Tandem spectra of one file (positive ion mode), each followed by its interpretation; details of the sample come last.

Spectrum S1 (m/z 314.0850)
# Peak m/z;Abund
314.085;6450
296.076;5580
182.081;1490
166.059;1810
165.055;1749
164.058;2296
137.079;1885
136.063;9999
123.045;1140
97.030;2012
Neutral losses: H2O to 296.076. Fragments with one fitting formula: 123.045 C7H7O2+. Formula: undetermined. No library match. It comes off at 0.4 min.

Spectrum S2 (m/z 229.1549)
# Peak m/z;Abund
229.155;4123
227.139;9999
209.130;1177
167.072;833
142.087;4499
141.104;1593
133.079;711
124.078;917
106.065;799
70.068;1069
Ion C11H21N2O3+, likely [M+H]+ of C11H20N2O3; structure open. It comes off at 0.5 min.

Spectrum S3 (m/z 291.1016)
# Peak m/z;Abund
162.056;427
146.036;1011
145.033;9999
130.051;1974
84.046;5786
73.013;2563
[M+H]+ of C11H18N2O5S; best candidate, uncertain: CC=CSCC(NC(=O)CCC(N)C(=O)O)C(=O)O. This scan alone may not settle the call. It comes off at 1.0 min.
Ranked candidates for C11H18N2O5S [M+H]+: CC=CSCC(NC(=O)CCC(N)C(=O)O)C(=O)O (57%); not listed (43%)

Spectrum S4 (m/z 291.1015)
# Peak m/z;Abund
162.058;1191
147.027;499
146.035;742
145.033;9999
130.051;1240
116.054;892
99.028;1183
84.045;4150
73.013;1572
Fragments: 145.033 C6H9O2S+, 130.051 C5H8NO3+, 84.045 C4H6NO+. [M+H]+ of C11H18N2O5S; best candidate, uncertain: CC=CSCC(NC(=O)CCC(N)C(=O)O)C(=O)O. Class: Carboxylic acids and derivatives. It comes off at 1.7 min.
Ranked candidates for C11H18N2O5S [M+H]+: CC=CSCC(NC(=O)CCC(N)C(=O)O)C(=O)O (55%); not listed (45%)

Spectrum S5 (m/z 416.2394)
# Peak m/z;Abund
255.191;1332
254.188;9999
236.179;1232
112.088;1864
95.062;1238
Neutral losses: C6H10O5 to 254.188. Ion C19H34N3O7+, likely [M+H]+ of C19H33N3O7; structure open. It comes off at 2.4 min.

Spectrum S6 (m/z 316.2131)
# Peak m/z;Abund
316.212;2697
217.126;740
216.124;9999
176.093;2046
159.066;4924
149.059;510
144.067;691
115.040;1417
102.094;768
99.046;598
Assigned ions: 216.124 C10H18NO4+, 176.093 C7H14NO4+, 159.066 C7H11O4+, 115.040 C5H7O3+. [M+H]+ of C16H29NO5; best candidate, uncertain: COC(=O)CCC(=O)OCCN1C(C)(C)CC(O)CC1(C)C. It comes off at 2.4 min.
Ranked candidates for C16H29NO5 [M+H]+: COC(=O)CCC(=O)OCCN1C(C)(C)CC(O)CC1(C)C (64%); C=C(CC(=O)OC)OOCCN1C(C)(C)CC(O)CC1(C)C (6%); COC(=O)CCC(=O)OCCN1C(C)(C)CCC(O)C1(C)C (3%); not listed (27%)

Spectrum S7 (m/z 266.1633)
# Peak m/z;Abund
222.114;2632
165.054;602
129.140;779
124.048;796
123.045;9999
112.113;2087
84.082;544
Fragments with one fitting formula: 129.140 C7H17N2+, 112.113 C7H14N+. Formula: undetermined. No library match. It comes off at 2.4 min.

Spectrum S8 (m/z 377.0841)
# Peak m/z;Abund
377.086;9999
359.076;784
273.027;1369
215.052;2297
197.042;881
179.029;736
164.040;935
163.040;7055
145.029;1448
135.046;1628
Neutral losses: H2O to 359.076. Assigned ions: 359.076 C16H16NaO8+, 163.040 C9H7O3+, 145.029 C9H5O2+. [M+Na]+ of C16H18O9; best candidate, uncertain: Chlorogenic Acid, O=C(C=Cc1ccc(O)c(O)c1)OC1CC(O)(C(=O)O)CC(O)C1O. It comes off at 2.6 min.
Ranked candidates for C16H18O9 [M+Na]+: Chlorogenic Acid, O=C(C=Cc1ccc(O)c(O)c1)OC1CC(O)(C(=O)O)CC(O)C1O (55%); Cryptochlorogenic acid, O=C(C=Cc1ccc(O)c(O)c1)OC1C(O)CC(O)(C(=O)O)CC1O (13%); 1-Caffeoylquinic acid, O=C(C=Cc1ccc(O)c(O)c1)OC1(C(=O)O)CC(O)C(O)C(O)C1 (5%); not listed (27%)

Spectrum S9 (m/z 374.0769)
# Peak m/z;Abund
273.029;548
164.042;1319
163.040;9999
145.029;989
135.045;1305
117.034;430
Formula: undetermined. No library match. It comes off at 2.6 min.

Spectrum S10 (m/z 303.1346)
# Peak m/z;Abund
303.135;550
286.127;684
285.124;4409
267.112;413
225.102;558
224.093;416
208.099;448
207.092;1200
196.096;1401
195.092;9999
Peaks explained: 285.124 C16H17N2O3+, 208.099 C11H14NO3+, 207.092 C14H11N2+, 195.092 C13H11N2+. [M+H]+ of C16H18N2O4; best candidate, uncertain: Aspergillspin B, OCC(O)C(O)CC(O)c1nccc2c1[nH]c1ccccc12. Class: Harmala alkaloids. It comes off at 2.6 min.
Ranked candidates for C16H18N2O4 [M+H]+: Aspergillspin B, OCC(O)C(O)CC(O)c1nccc2c1[nH]c1ccccc12 (63%); not listed (37%)

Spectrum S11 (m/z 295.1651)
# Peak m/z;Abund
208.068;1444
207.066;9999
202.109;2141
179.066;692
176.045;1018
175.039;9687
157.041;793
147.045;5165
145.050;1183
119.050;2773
Peaks explained: 207.066 C11H11O4+, 202.109 C9H16NO4+, 157.041 C9H5N2O+, 147.045 C9H7O2+, 145.050 C6H9O4+, 119.050 C8H7O+. Likely Sinapoylputrescine, COc1cc(C=CC(=O)NCCCCN)cc(OC)c1O (C15H22N2O4, [M+H]+). It comes off at 2.6 min.
Ranked candidates for C15H22N2O4 [M+H]+: Sinapoylputrescine, COc1cc(C=CC(=O)NCCCCN)cc(OC)c1O (77%); not listed (23%)

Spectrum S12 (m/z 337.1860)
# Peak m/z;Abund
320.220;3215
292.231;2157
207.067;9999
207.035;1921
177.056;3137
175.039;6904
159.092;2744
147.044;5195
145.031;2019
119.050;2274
Fragments with one fitting formula: 159.092 C10H11N2+. Commonly read as 159.092 (tryptophan immonium), though other structures fit. Formula: undetermined. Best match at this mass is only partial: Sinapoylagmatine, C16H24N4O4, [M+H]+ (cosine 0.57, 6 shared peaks). It comes off at 3.0 min.

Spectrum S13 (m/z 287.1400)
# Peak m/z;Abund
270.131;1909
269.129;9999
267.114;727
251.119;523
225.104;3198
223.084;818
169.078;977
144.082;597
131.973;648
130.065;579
Ion C16H19N2O3+, likely [M+H]+ of C16H18N2O3; structure open. It comes off at 3.3 min.

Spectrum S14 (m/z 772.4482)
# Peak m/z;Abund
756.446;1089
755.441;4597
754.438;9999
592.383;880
Ion formula probably C39H66NO14+. It comes off at 3.3 min.

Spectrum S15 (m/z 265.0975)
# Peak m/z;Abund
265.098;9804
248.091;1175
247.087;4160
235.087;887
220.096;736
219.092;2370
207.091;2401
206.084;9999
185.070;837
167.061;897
Neutral losses: H2O to 247.087, CH2O2 to 219.092. Likely Perlolyrine, OCc1ccc(-c2nccc3c2[nH]c2ccccc23)o1 (C16H12N2O2, [M+H]+). It comes off at 3.5 min.
Ranked candidates for C16H12N2O2 [M+H]+: Perlolyrine, OCc1ccc(-c2nccc3c2[nH]c2ccccc23)o1 (74%); not listed (26%)

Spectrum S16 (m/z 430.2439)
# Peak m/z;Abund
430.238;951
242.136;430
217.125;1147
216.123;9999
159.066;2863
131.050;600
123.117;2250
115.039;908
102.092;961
Likely COC(=O)CCC(=O)OCCN1C(C)(C)CC(OC(=O)CCC(=O)OC)CC1(C)C (C21H35NO8, [M+H]+). Class: Carboxylic acids and derivatives. It comes off at 3.5 min.
Ranked candidates for C21H35NO8 [M+H]+: COC(=O)CCC(=O)OCCN1C(C)(C)CC(OC(=O)CCC(=O)OC)CC1(C)C (78%); not listed (22%)

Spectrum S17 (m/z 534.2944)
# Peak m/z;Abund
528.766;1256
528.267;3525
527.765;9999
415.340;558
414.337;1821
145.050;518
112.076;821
Ion formula probably C25H44NO11+. Much of the strong signal is not assigned to this ion. It comes off at 3.6 min.

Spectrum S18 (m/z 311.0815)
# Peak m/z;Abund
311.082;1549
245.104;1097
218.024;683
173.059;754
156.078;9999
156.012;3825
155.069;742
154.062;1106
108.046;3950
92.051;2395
Likely Sulfadimethoxine, COc1cc(NS(=O)(=O)c2ccc(N)cc2)nc(OC)n1 (C12H14N4O4S, [M+H]+). Class: Benzene and substituted derivatives. It comes off at 4.0 min.
Ranked candidates for C12H14N4O4S [M+H]+: Sulfadimethoxine, COc1cc(NS(=O)(=O)c2ccc(N)cc2)nc(OC)n1 (79%); sulphamoprine, COc1cc(OC)nc(NS(=O)(=O)c2ccc(N)cc2)n1 (9%); Sulfadoxine, COc1ncnc(NS(=O)(=O)c2ccc(N)cc2)c1OC (5%); not listed (7%)

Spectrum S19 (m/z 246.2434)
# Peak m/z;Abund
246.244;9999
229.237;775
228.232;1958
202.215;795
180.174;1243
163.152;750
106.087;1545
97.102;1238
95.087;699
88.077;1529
Ion formula probably C14H32NO2+. This scan alone may not settle the call. It comes off at 4.6 min.

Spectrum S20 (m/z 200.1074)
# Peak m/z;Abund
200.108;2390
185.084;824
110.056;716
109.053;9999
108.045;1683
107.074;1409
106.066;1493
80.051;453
Peaks explained: 108.045 C6H6NO+, 106.066 C7H8N+. Tentatively 3-(4-methylanilino)phenol, Cc1ccc(Nc2cccc(O)c2)cc1 or a related isomer (C13H13NO, [M+H]+). Class: Benzene and substituted derivatives. It comes off at 5.2 min.

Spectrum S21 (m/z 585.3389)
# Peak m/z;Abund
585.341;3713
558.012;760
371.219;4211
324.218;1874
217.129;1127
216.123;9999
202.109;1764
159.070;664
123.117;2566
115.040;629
Fragments with one fitting formula: 123.117 C9H15+, 115.040 C5H7O3+. Formula: undetermined. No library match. It comes off at 5.3 min.

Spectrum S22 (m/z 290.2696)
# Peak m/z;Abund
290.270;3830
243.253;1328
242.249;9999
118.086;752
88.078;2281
Ion formula probably C16H36NO3+. This spectrum alone may not be enough to confirm it. It comes off at 5.4 min.
Ranked candidates for C16H35NO3 [M+H]+: N,N-bis(2-hydroxyethyl)dodecan-1-amine oxide, CCCCCCCCCCCC[N+]([O-])(CCO)CCO (39%); not listed (61%)

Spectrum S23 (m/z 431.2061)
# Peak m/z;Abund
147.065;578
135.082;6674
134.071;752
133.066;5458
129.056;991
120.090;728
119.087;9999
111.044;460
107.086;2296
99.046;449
Ion formula probably C24H31O7+. It comes off at 5.9 min.

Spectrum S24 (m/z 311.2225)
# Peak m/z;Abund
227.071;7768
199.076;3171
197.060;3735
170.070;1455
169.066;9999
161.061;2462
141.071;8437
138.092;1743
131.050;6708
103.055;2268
Ion formula probably C18H31O4+. This ion alone may not settle the call. It comes off at 6.1 min.

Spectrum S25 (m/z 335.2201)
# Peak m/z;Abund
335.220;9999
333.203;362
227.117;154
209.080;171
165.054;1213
Ion formula probably C18H32NaO4+. It comes off at 6.2 min.

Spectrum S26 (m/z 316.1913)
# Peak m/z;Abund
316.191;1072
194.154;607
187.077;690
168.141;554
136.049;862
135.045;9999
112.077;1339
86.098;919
Main product ions: 135.045 C8H7O2+, 112.077 C6H10NO+. Likely piperettine, O=C(CCCCC=Cc1ccc2c(c1)OCO2)N1CCCCC1 (C19H25NO3, [M+H]+). Class: Benzodioxoles. It comes off at 6.3 min.
Ranked candidates for C19H25NO3 [M+H]+: piperettine, O=C(CCCCC=Cc1ccc2c(c1)OCO2)N1CCCCC1 (79%); not listed (21%)

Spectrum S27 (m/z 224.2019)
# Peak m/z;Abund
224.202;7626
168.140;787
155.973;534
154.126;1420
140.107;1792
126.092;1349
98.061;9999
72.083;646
A weak lead: FA 10:2 amide of isobutylamine, C14H25NO, [M+H]+. This scan alone may not settle the call. It comes off at 6.3 min.

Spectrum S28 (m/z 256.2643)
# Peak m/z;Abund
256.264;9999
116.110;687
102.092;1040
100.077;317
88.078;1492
The ion is C16H34NO+. This scan alone may not settle the call. It comes off at 7.9 min.

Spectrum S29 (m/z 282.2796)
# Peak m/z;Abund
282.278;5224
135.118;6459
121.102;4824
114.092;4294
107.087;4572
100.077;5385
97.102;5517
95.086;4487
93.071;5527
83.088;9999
Fragments with one fitting formula: 114.092 C6H12NO+, 100.077 C5H10NO+, 97.102 C7H13+, 95.086 C7H11+. Formula: undetermined. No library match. It comes off at 8.1 min.

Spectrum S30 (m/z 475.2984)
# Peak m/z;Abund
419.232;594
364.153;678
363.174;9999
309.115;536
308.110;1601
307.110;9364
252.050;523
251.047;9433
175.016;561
The ion is C28H44O4P+. This scan alone may not settle the call. It comes off at 8.2 min.

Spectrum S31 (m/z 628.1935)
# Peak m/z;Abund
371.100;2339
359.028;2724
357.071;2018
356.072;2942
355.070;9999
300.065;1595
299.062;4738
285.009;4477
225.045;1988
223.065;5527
Likely siloxane background ion. It comes off at 9.1 min.

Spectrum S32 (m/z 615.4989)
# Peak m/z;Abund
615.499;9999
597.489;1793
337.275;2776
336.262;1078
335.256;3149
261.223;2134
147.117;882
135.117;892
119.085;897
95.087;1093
Neutral losses: H2O to 597.489. The ion is C39H67O5+. Class: Glycerolipids. It comes off at 9.5 min.

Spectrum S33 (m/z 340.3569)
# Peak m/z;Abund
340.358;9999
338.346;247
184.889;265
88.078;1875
Ion formula probably C22H46NO+. This scan alone may not settle the call. It comes off at 9.6 min.

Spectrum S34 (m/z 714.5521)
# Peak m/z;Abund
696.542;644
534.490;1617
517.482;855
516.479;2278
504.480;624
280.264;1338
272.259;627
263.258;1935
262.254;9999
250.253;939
Neutral losses: C6H12O6 to 534.490. A weak lead: HexCer 34:2;O3, C40H75NO9, [M+H]+. It comes off at 9.6 min.

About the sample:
Source given for the study: food metagenome
Mass spectrometer: maXis
Preparation in this study: Foods extracted in ethanol; C18 reversed-phase UHPLC on a Bruker maXis Impact, positive polarity LC-MS/MS.
Study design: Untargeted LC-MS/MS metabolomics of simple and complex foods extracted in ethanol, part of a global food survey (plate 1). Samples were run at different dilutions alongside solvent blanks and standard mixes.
Material: food
Method: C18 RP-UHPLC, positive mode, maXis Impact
Extract: ethanol
Dose: 1x dilution
Study: FOOD Project - Plate 1
Tags: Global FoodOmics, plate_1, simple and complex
